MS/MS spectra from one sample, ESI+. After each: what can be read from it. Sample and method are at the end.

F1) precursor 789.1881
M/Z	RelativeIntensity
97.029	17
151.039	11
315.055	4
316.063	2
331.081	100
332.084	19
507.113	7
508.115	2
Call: Likely formula C36H36O20 ([M+H]+, ion C36H37O20+). Estimated probability 0.76. tR 3.0 min.
Peaks:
- 507.113 = C23H23O13+
- 331.081 = C17H15O7+
- 151.039 = C8H7O3+
- 97.029 = C5H5O2+

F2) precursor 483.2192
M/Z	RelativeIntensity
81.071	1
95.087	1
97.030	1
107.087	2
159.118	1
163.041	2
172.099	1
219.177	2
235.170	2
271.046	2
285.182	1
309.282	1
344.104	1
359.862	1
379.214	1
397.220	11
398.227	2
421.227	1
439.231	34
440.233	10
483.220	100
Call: Likely formula C22H36O10 ([M+Na]+, ion C22H36NaO10+). Estimated probability 0.83. tR 3.1 min.
Peaks:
- 483.220 = C22H36NaO10+ (precursor)
- 439.231 = C21H36NaO8+
- 397.220 = C19H34NaO7+
- 271.046 = C11H11O8+
- 235.170 = C15H23O2+

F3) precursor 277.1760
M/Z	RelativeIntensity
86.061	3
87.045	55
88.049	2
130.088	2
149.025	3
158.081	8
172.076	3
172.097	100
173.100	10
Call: Ion formula probably C12H25N2O5+. Estimated probability 0.90. tR 3.1 min.
Peaks:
- 172.097 = C8H14NO3+
- 158.081 = C7H12NO3+
- 87.045 = C4H7O2+

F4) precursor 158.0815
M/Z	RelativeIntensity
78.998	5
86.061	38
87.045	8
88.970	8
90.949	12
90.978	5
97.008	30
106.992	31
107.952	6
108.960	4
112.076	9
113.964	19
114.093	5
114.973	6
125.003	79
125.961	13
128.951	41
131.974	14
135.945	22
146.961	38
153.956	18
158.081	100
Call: Ion formula C7H12NO3+; adduct and structure open. Another ion of the same compound would help confirm this. Some main peaks are unassigned, so the spectrum may be mixed. tR 3.1 min.

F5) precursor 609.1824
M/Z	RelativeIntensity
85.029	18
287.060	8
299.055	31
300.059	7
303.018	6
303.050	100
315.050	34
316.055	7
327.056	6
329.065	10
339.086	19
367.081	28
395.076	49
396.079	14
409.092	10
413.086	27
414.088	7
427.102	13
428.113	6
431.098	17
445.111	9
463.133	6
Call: Tentatively Diosmin, COc1ccc(-c2cc(=O)c3c(O)cc(OC4OC(COC5OC(C)C(O)C(O)C5O)C(O)C(O)C4O)cc3o2)cc1O or a related isomer (C28H32O15, [M+H]+). Class: Flavonoids. Estimated probability 0.65. tR 3.1 min.
Peaks:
- 431.098 = C21H19O10+
- 427.102 = C22H19O9+
- 413.086 = C21H17O9+
- 367.081 = C20H15O7+
- 339.086 = C19H15O6+
- 329.065 = C17H13O7+
- 327.056 = C10H15O12+
- 315.050 = C16H11O7+
- 303.050 = C15H11O7+
- 299.055 = C16H11O6+
- 85.029 = C4H5O2+

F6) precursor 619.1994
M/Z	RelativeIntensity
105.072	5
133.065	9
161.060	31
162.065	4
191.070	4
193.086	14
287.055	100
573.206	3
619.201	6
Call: Likely formula C28H36O14 ([M+Na]+, ion C28H36NaO14+). Another ion of the same compound would help confirm this. Estimated probability 0.87. tR 3.1 min.
Peaks:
- 619.201 = C28H36NaO14+ (precursor)
- 287.055 = C15H11O6+
- 193.086 = C11H13O3+
- 161.060 = C10H9O2+
- 133.065 = C9H9O+

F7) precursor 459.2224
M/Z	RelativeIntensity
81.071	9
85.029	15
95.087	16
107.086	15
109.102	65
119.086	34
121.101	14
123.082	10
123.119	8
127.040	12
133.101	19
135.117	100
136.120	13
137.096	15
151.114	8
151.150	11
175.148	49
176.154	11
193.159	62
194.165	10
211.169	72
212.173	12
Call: Tentatively CC1=CC(=O)CC(C)(C)C1CCC(C)OC1OC(COC(=O)CC(=O)O)C(O)C(O)C1O or a related isomer (C22H34O10, [M+H]+). Class: Fatty Acyls. Estimated probability 0.68. tR 3.0 min.
Candidates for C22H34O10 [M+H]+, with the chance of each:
- CC1=CC(=O)CC(C)(C)C1CCC(C)OC1OC(COC(=O)CC(=O)O)C(O)C(O)C1O 0.68
- other 0.32
Peaks:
- 211.169 = C13H23O2+
- 193.159 = C13H21O+
- 175.148 = C13H19+
- 137.096 = C9H13O+
- 135.117 = C10H15+
- 133.101 = C10H13+
- 121.101 = C9H13+
- 119.086 = C9H11+
- 109.102 = C8H13+
- 107.086 = C8H11+
- 85.029 = C4H5O2+

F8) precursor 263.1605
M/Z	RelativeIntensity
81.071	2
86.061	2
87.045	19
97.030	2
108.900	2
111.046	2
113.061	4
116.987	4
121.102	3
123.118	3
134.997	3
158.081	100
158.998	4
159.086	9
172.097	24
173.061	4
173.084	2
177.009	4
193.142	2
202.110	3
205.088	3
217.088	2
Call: Ion formula probably C11H23N2O5+. Estimated probability 0.80. tR 3.0 min.
Candidates, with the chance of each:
- NCCOCCOCCNC(=O)CCCC(=O)O as [M+H]+ 0.06
- 2-(butanoylamino)-5-ethoxy-5-oxopentanoic acid, CCCC(=O)NC(CCC(=O)OCC)C(=O)O as [M+NH4]+ 0.06
- other 0.88
Peaks:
- 172.097 = C8H14NO3+
- 158.081 = C7H12NO3+
- 87.045 = C4H7O2+

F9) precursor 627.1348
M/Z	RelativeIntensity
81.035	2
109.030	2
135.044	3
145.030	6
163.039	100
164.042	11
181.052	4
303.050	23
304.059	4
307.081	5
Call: Tentatively O=C(C=Cc1ccc(O)c(O)c1)OCC1OC(Oc2ccc(-c3oc4cc(O)cc(O)c4c(=O)c3O)cc2O)C(O)C(O)C1O or a related isomer (C30H26O15, [M+H]+). Class: Flavonoids. Estimated probability 0.52. tR 3.0 min.
Peaks:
- 307.081 = C15H15O7+
- 303.050 = C15H11O7+
- 163.039 = C9H7O3+

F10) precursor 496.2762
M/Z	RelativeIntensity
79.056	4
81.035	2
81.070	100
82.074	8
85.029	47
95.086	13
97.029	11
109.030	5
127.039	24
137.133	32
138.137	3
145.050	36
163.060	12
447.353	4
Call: Tentatively Jasminoside N, CC(C)=CCCC(C)=CCOC1OC(COC2OC(CO)C(O)C(O)C2O)C(O)C(O)C1O or a related isomer (C22H38O11, [M+NH4]+). Class: Prenol lipids. Estimated probability 0.51. tR 3.0 min.
Candidates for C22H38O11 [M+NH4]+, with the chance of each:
- Jasminoside N, CC(C)=CCCC(C)=CCOC1OC(COC2OC(CO)C(O)C(O)C2O)C(O)C(O)C1O 0.12
- C=CC(C)(CCC=C(C)C)OC1OC(CO)C(OC2OC(CO)C(O)C(O)C2O)C(O)C1O 0.09
- CC(C)=CCCC(C)=CCOC1OC(CO)C(OC2OC(CO)C(O)C(O)C2O)C(O)C1O 0.06
- C=CC(C)(CCC=C(C)C)OC1OC(COC2OC(CO)C(O)C(O)C2O)C(O)C(O)C1O (in silico) 0.03
- other 0.70
Peaks:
- 163.060 = C6H11O5+
- 145.050 = C6H9O4+
- 137.133 = C10H17+
- 127.039 = C6H7O3+
- 97.029 = C5H5O2+
- 95.086 = C7H11+
- 85.029 = C4H5O2+
- 81.070 = C6H9+

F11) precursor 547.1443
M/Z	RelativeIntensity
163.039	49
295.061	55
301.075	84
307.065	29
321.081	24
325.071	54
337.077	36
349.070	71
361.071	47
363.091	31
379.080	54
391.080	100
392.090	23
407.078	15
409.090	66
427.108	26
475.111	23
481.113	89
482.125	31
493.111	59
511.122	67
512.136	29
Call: Ion formula C26H27O13+; adduct and structure open. This scan alone may not settle the call. tR 3.1 min.

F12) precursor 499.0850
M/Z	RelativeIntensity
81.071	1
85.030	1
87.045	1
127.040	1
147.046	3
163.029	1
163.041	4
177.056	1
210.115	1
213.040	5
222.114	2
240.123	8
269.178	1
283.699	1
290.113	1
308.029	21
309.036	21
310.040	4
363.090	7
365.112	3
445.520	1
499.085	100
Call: Ion formula probably C22H20NaO12+. This scan alone may not settle the call. Estimated probability 0.72. tR 3.0 min.
Candidates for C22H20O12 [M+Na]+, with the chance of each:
- Scutellarin methylester, COC(=O)C1OC(Oc2cc3oc(-c4ccc(O)cc4)cc(=O)c3c(O)c2O)C(O)C(O)C1O 0.13
- COC(=O)C1OC(Oc2c(O)cc(O)c3c(=O)cc(-c4ccc(O)cc4)oc23)C(O)C(O)C1O 0.04
- COC(=O)C1OC(Oc2c(-c3ccc(O)cc3)oc3cc(O)cc(O)c3c2=O)C(O)C(O)C1O 0.03
- other 0.80
Peaks:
- 499.085 = C22H20NaO12+ (precursor)
- 309.036 = C15H10NaO6+
- 308.029 = C15H9NaO6+•
- 213.040 = C9H9O6+

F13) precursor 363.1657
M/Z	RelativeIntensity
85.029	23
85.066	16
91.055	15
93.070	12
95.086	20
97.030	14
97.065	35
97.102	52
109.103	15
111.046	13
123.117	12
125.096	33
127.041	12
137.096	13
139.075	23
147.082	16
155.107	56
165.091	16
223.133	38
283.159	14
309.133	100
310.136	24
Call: Ion formula probably C16H27O9+. Another ion of the same compound would help confirm this. Estimated probability 0.58. tR 3.0 min.
Peaks:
- 309.133 = C16H21O6+
- 223.133 = C13H19O3+
- 165.091 = C10H13O2+
- 155.107 = C9H15O2+
- 139.075 = C8H11O2+
- 137.096 = C9H13O+
- 125.096 = C8H13O+
- 123.117 = C9H15+
- 97.102 = C7H13+
- 97.065 = C6H9O+
- 95.086 = C7H11+
- 93.070 = C7H9+
- 91.055 = C7H7+
- 85.029 = C4H5O2+

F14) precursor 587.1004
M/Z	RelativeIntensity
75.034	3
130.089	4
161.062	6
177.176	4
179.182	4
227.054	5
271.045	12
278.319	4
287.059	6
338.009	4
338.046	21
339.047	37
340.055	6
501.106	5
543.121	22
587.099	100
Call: Likely Isorhamnetin 3-(6''-malonylglucoside), COc1cc(-c2oc3cc(O)cc(O)c3c(=O)c2OC2OC(COC(=O)CC(=O)O)C(O)C(O)C2O)ccc1O or a close isomer (C25H24O15, [M+Na]+). Estimated probability 0.77. tR 3.0 min.
Candidates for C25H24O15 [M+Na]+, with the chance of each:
- Isorhamnetin 3-(6''-malonylglucoside), COc1cc(-c2oc3cc(O)cc(O)c3c(=O)c2OC2OC(COC(=O)CC(=O)O)C(O)C(O)C2O)ccc1O 0.16
- other 0.84
Peaks:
- 587.099 = C25H24NaO15+ (precursor)
- 501.106 = C24H21O12+
- 340.055 = C16H13NaO7+•
- 339.047 = C16H12NaO7+
- 271.045 = C11H11O8+
- 227.054 = C8H12NaO6+

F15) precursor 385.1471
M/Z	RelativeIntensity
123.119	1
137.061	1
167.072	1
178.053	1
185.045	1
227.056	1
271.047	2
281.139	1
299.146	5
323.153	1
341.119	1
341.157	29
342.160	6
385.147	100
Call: Ion formula probably C16H26NaO9+. Estimated probability 0.57. tR 3.0 min.
Peaks:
- 385.147 = C16H26NaO9+ (precursor)
- 341.157 = C15H26NaO7+
- 299.146 = C13H24NaO6+

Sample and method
Sample origin: Zea mays
Acquired on: Q-Exactive
Study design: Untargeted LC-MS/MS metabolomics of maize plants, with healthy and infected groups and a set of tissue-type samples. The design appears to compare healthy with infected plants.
Run details: health: healthy; method: Q-Exactive LC-MS/MS
Title: 3D-Maize I
